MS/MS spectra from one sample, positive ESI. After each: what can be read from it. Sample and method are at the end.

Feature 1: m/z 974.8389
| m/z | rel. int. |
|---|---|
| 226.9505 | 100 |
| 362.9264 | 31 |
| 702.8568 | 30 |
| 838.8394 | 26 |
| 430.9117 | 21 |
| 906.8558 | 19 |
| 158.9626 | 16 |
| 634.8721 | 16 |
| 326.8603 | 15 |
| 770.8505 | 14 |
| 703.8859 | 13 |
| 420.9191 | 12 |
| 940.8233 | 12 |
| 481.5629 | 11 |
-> Tentative composition C60H112NO8+. Some main peaks are unassigned, so the spectrum may be mixed. RT = 10.7 min

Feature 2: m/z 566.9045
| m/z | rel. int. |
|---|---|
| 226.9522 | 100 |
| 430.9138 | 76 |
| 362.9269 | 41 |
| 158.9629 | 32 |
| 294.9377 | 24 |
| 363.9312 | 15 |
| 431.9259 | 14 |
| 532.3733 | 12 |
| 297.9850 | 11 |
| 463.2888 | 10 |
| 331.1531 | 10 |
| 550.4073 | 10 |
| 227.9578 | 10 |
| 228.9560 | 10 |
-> Likely inorganic or metal-containing ion. A better scan would help confirm this. Confidence 0.73. RT = 10.9 min

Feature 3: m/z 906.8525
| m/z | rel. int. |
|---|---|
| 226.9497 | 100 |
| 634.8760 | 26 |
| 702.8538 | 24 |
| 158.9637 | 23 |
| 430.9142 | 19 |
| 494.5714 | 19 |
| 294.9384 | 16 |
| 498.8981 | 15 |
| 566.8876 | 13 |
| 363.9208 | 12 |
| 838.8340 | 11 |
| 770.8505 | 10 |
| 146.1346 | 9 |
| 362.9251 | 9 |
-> Tentative composition C57H112NO6+. Some main peaks are unassigned, so the spectrum may be mixed. RT = 11.8 min

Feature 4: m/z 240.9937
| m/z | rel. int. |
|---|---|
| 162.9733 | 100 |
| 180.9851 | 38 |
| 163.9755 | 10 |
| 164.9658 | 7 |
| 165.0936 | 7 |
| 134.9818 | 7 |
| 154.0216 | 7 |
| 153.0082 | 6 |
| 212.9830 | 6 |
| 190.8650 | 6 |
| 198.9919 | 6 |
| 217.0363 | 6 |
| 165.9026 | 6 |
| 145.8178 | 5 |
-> Likely inorganic or metal-containing ion. Confidence 0.80. RT = 1.0 min

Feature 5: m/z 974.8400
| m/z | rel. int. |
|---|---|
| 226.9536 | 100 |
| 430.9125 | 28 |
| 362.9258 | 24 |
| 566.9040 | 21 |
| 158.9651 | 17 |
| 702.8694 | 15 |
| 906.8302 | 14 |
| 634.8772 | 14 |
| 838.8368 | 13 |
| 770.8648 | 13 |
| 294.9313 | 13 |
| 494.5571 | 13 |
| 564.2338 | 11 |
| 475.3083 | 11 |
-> Tentative composition C58H113NNaO8+. Another ion of the same compound would help confirm this. Some main peaks are unassigned, so the spectrum may be mixed. RT = 11.2 min

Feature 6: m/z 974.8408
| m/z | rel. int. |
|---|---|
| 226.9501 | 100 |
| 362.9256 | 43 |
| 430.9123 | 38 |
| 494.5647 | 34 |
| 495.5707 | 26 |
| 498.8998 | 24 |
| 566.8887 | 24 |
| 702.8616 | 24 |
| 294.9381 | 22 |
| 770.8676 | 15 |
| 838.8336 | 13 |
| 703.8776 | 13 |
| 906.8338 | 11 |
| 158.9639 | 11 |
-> Tentative composition C58H113NNaO8+. Another ion of the same compound would help confirm this. Some main peaks are unassigned, so the spectrum may be mixed. RT = 11.8 min

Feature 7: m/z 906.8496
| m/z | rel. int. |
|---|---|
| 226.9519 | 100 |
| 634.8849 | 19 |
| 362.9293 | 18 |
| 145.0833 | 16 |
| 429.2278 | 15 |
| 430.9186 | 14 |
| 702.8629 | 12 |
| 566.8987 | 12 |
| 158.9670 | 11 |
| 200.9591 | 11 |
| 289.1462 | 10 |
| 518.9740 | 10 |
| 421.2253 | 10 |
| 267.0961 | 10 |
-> Tentative composition C57H112NO6+. Some main peaks are unassigned, so the spectrum may be mixed. RT = 10.4 min

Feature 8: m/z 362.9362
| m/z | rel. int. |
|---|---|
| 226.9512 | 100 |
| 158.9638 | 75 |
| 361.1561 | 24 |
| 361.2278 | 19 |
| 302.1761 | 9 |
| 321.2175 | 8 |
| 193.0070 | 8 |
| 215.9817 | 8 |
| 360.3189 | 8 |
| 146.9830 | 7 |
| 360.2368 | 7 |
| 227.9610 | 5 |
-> Likely inorganic or metal-containing ion. Confidence 0.80. RT = 11.6 min

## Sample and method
Source: Cyanobacteria
Instrument: maXis
Preparation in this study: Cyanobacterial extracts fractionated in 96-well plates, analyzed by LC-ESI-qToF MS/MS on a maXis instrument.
Method: LC-ESI-qToF MS/MS, maXis
Title: Cyanobacteria
